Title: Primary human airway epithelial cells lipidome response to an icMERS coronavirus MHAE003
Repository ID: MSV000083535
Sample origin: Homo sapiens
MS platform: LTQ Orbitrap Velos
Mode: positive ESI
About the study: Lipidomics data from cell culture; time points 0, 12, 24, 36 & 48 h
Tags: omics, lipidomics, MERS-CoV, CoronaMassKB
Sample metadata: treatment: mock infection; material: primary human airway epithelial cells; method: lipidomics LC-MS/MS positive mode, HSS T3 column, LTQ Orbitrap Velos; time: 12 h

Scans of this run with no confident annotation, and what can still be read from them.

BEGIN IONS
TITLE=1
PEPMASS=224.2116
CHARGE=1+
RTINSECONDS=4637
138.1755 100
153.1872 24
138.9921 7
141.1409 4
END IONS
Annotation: Ion formula C13H26N3+; adduct and structure open. This scan alone may not settle the call. Some main peaks are unassigned, so the spectrum may be mixed.

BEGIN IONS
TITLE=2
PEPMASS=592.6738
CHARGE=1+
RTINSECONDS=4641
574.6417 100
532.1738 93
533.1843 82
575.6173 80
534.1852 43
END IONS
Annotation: Tentative composition C41H86N+.

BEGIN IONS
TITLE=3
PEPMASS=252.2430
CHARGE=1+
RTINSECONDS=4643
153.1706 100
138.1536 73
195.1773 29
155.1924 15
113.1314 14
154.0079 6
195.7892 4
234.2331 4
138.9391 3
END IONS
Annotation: Ion formula C15H30N3+; adduct and structure open. This scan alone may not settle the call. Some main peaks are unassigned, so the spectrum may be mixed.

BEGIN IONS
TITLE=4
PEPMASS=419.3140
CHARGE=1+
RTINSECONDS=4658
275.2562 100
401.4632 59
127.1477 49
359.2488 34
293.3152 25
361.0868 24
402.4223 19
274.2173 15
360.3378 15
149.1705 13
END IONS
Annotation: Tentative composition C26H43O4+.

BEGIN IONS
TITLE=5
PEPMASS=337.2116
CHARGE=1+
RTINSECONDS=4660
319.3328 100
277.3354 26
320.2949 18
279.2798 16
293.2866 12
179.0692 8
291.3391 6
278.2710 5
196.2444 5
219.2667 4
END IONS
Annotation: Tentative composition C18H29N2O4+. This scan alone may not settle the call. Some main peaks are unassigned, so the spectrum may be mixed.

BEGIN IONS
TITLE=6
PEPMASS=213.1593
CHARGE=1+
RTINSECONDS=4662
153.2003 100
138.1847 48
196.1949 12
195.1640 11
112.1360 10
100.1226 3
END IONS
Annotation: Tentative composition C11H21N2O2+. This scan alone may not settle the call. Some main peaks are unassigned, so the spectrum may be mixed.

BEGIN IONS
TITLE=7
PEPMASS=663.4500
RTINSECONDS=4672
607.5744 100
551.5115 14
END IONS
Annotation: Tentative composition C42H64O4P+. This scan alone may not settle the call. Some main peaks are unassigned, so the spectrum may be mixed.

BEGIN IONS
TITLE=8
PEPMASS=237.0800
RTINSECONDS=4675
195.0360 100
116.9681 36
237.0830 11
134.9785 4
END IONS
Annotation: Reads as calcium adduct ion (CaC8H21O3S+). Confidence 0.93.

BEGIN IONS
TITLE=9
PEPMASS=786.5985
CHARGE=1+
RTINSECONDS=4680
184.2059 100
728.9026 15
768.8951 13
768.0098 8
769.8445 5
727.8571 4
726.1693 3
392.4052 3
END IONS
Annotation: Tentative composition C44H85NO8P+. Likely class: Glycerophospholipids. Confidence 0.59.
Peak assignments: 184.2059 = C12H26N+

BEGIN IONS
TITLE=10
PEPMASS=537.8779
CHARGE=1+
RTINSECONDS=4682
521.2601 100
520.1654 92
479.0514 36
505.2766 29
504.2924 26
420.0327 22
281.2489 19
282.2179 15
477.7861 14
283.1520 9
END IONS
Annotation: Reads as inorganic or metal-containing ion. This scan alone may not settle the call. Confidence 0.78.

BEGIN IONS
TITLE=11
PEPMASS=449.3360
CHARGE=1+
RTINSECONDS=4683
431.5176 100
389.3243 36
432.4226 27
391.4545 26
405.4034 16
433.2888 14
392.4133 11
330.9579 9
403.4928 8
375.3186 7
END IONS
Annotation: Tentative composition C26H45N2O4+. This scan alone may not settle the call. Some main peaks are unassigned, so the spectrum may be mixed.

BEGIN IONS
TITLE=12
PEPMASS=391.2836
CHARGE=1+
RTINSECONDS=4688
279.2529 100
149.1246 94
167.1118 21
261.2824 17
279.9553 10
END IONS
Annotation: Tentative composition C24H39O4+. This scan alone may not settle the call. Some main peaks are unassigned, so the spectrum may be mixed.

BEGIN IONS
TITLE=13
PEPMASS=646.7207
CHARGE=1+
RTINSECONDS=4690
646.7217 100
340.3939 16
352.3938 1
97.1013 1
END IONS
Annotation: Tentative composition C45H92N+. Confidence 0.58.
Peak assignments: 646.7217 = precursor | 352.3938 = C24H50N+ | 340.3939 = C23H50N+ | 97.1013 = C7H13+
Candidates for C45H91N [M+H]+, with the chance of each: CCCCCCCCC=CCCCCCCCCCCCCN(C)CCCCCCCCCCCCCCCCCCCCCC (in silico) (11%) | none of these (89%)

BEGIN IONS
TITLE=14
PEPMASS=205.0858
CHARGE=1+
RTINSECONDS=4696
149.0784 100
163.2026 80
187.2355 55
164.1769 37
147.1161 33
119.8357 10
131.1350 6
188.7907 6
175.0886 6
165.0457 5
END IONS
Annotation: Tentative composition C12H13O3+. This scan alone may not settle the call. Some main peaks are unassigned, so the spectrum may be mixed.

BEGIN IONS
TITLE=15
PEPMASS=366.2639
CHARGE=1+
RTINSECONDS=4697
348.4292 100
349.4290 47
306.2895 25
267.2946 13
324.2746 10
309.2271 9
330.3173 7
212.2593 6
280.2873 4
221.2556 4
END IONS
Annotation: Tentative composition C21H36NO4+. This scan alone may not settle the call. Some main peaks are unassigned, so the spectrum may be mixed.

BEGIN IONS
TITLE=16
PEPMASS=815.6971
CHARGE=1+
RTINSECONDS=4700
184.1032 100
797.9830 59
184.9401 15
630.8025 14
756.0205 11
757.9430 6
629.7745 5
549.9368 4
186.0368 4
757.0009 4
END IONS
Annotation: Tentative composition C47H96N2O6P+.

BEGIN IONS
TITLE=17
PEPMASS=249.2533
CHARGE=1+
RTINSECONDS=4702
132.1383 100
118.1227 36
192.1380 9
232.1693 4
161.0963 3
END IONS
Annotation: Fragments with one fitting formula: 132.1383 C7H18NO+, 118.1227 C6H16NO+.

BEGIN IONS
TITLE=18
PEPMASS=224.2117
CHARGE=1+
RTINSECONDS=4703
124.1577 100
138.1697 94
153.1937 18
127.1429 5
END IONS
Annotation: Ion formula C13H26N3+; adduct and structure open. This scan alone may not settle the call. Some main peaks are unassigned, so the spectrum may be mixed.

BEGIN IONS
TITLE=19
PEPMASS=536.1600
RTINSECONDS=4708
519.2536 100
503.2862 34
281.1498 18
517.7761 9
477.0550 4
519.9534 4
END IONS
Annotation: Reads as siloxane background ion. This scan alone may not settle the call. Confidence 0.93.

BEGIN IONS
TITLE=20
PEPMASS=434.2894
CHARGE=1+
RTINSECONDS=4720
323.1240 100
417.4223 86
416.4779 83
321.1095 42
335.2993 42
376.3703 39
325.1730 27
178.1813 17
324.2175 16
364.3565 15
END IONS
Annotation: Tentative composition C25H40NO5+. Some main peaks are unassigned, so the spectrum may be mixed.

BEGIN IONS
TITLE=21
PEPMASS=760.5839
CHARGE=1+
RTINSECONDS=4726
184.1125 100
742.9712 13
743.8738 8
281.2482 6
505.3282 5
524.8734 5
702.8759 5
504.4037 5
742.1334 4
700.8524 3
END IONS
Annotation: Tentative composition C42H83NO8P+. Likely class: Glycerophospholipids. Confidence 0.83.
Peak assignments: 505.3282 = C26H50O7P+ | 281.2482 = C18H33O2+ | 184.1125 = C13H14N+

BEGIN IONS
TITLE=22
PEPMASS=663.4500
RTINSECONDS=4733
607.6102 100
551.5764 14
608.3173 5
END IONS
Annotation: Ion formula C42H64O4P+; adduct and structure open. This scan alone may not settle the call. Some main peaks are unassigned, so the spectrum may be mixed.

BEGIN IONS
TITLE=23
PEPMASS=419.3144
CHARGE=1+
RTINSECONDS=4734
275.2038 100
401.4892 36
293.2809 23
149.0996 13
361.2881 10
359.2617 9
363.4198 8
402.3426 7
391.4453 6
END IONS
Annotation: Tentative composition C26H43O4+. This scan alone may not settle the call. Some main peaks are unassigned, so the spectrum may be mixed.

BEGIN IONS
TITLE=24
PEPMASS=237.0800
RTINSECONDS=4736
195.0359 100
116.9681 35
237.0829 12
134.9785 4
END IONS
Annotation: Reads as calcium adduct ion (CaC8H21O3S+). Confidence 0.93.

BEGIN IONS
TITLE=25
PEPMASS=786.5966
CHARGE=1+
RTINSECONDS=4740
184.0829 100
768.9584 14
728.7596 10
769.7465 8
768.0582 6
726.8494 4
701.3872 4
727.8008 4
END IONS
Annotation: Tentative composition C44H85NO8P+. This scan alone may not settle the call.

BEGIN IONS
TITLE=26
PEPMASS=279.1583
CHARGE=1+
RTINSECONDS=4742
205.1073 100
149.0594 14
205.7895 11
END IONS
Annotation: Ion formula C16H23O4+; adduct and structure open. This scan alone may not settle the call. Some main peaks are unassigned, so the spectrum may be mixed.

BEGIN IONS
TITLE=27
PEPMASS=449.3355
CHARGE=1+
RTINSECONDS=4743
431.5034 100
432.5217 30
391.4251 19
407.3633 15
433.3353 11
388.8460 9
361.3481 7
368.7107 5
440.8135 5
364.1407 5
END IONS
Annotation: Tentative composition C26H45N2O4+. This scan alone may not settle the call. Some main peaks are unassigned, so the spectrum may be mixed.

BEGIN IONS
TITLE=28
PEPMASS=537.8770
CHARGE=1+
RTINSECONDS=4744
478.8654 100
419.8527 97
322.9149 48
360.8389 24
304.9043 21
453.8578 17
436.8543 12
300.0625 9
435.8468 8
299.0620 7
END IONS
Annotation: Reads as inorganic or metal-containing ion. Confidence 0.80.

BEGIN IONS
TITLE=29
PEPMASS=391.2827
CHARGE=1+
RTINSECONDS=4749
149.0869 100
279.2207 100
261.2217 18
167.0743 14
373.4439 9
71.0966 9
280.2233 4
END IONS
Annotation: Tentative composition C24H39O4+. This scan alone may not settle the call. Some main peaks are unassigned, so the spectrum may be mixed.

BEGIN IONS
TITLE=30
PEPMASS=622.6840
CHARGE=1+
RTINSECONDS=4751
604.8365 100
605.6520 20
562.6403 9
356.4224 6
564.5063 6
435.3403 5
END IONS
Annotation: Tentative composition C42H88NO+.

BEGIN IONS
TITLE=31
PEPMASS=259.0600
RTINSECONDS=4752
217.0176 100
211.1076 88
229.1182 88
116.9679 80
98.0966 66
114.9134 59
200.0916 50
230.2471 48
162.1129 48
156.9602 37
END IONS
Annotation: Fragments with one fitting formula: 98.0966 C6H12N+.

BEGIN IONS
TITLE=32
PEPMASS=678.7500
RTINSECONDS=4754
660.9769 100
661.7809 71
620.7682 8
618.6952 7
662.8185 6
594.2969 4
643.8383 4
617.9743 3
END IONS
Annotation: Reads as inorganic or metal-containing ion. Confidence 0.80.

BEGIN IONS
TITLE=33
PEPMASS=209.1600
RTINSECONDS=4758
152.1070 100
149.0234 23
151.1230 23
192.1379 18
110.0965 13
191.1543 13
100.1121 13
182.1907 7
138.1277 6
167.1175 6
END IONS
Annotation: No annotation.

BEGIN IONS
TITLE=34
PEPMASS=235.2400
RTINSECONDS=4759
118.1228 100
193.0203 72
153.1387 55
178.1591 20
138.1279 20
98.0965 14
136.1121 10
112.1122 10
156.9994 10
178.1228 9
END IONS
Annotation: The ion at 118.1228 would be the monomer if this is a proton-bound dimer. Fragments with one fitting formula: 118.1228 C6H16NO+.
